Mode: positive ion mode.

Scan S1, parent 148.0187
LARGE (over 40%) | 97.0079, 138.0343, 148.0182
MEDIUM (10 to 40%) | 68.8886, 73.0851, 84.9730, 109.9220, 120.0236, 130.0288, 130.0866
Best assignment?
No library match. No formula scored well. Neutral losses: CO to 120.0236. Eluted at 1019 s.

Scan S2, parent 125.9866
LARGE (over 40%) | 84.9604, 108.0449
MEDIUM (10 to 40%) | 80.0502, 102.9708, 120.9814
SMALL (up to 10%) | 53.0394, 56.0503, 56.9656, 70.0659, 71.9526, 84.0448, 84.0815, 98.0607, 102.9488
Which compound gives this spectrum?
Reads as calcium adduct ion (CaC3H4NO2+). Eluted at 1019 s.

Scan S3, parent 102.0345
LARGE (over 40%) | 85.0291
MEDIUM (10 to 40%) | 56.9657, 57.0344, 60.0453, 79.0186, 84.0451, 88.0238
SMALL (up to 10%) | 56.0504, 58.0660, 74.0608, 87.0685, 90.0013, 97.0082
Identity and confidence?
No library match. No formula scored well. Eluted at 1019 s.

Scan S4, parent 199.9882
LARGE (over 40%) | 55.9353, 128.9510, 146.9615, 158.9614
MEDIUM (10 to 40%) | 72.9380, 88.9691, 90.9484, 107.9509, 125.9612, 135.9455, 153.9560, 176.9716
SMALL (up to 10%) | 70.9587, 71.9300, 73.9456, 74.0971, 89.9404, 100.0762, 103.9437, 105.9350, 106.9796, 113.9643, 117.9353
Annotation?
Likely inorganic or metal-containing ion. Eluted at 1019 s.

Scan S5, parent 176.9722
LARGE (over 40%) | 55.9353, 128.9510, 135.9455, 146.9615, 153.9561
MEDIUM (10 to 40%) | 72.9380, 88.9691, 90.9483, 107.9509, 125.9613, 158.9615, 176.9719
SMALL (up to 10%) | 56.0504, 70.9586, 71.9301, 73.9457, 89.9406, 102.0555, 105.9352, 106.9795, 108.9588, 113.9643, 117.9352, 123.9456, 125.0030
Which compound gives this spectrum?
Likely inorganic or metal-containing ion. Eluted at 1020 s.

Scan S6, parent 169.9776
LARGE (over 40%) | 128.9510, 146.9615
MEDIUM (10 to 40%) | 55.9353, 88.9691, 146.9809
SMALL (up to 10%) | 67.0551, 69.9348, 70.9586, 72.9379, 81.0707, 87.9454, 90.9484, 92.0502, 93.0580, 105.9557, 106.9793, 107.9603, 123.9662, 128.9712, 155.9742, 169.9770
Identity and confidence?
Likely inorganic or metal-containing ion. Eluted at 1020 s.

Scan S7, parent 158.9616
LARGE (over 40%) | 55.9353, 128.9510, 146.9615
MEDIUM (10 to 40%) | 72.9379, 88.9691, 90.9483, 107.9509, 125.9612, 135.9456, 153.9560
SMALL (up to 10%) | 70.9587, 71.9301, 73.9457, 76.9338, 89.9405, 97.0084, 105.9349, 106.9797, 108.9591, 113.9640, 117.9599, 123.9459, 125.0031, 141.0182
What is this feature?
Likely inorganic or metal-containing ion. Eluted at 1020 s.

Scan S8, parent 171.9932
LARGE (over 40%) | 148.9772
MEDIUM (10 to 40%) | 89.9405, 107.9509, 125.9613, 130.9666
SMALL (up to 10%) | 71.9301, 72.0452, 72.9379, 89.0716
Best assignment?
Likely inorganic or metal-containing ion. Eluted at 1021 s.

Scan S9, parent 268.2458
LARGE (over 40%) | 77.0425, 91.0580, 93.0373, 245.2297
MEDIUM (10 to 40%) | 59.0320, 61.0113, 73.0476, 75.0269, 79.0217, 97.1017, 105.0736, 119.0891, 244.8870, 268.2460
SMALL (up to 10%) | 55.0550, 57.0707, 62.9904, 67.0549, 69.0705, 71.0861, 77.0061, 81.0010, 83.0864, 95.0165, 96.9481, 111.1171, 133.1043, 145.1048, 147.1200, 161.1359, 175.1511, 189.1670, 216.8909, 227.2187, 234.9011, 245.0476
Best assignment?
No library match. No formula scored well. Eluted at 1021 s.

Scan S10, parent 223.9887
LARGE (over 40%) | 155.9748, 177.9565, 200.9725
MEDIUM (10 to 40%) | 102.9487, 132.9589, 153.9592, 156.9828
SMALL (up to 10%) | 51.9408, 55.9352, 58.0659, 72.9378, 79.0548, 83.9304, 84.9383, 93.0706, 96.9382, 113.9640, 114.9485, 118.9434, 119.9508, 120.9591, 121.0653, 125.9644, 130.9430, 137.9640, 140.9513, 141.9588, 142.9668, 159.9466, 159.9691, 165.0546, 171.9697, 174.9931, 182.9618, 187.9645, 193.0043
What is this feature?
Likely inorganic or metal-containing ion. Eluted at 1021 s.

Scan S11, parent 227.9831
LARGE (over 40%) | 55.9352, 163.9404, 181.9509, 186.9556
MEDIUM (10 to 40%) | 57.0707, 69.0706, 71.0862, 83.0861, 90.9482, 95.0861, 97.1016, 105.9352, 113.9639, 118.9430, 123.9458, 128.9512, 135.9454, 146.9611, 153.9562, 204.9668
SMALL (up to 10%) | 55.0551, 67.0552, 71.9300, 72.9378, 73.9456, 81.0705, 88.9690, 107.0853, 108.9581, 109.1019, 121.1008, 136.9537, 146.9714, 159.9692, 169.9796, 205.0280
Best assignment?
Likely inorganic or metal-containing ion. Eluted at 1021 s.

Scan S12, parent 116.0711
LARGE (over 40%) | 70.0659 [C4H8N+ pyrrolinium (proline/pyrrolidine immonium)]
MEDIUM (10 to 40%) | 74.9384, 92.9487, 116.0710 [C5H10NO2+ precursor]
SMALL (up to 10%) | 57.9357, 67.9357, 71.0499, 88.0764 [C4H10NO+ loss of CO], 93.0371, 98.0607
Identity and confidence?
Likely Proline, O=C(O)C1CCCN1 (C5H9NO2, [M+H]+). Class: Carboxylic acids and derivatives. Eluted at 1021 s.
Structure candidates for C5H9NO2 [M+H]+, most likely first: Proline, O=C(O)C1CCCN1: 0.77; 2-(prop-1-enylamino)acetic acid, CC=CNCC(=O)O: 0.03; something else: 0.20

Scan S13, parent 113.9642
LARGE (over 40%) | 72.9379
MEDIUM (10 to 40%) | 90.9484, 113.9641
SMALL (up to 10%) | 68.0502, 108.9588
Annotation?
Reads as iron adduct ion (FeC2H4NO+). Eluted at 1021 s.

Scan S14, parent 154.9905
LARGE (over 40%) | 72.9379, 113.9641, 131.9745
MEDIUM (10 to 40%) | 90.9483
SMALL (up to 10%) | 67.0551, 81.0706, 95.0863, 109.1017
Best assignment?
Likely inorganic or metal-containing ion. Eluted at 1021 s.

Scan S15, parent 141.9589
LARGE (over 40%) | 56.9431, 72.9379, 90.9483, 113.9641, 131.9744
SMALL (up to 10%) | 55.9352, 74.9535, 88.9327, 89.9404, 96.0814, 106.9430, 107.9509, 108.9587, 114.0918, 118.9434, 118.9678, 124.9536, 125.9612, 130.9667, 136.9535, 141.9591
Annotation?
Likely inorganic or metal-containing ion. Eluted at 1022 s.

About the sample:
Study design: Human samples measured on a Q Exactive instrument, with pooled QC and blank runs.
Run type: pooled QC
Method: Q Exactive
Project: data grenoble-08-06-2020-blabla
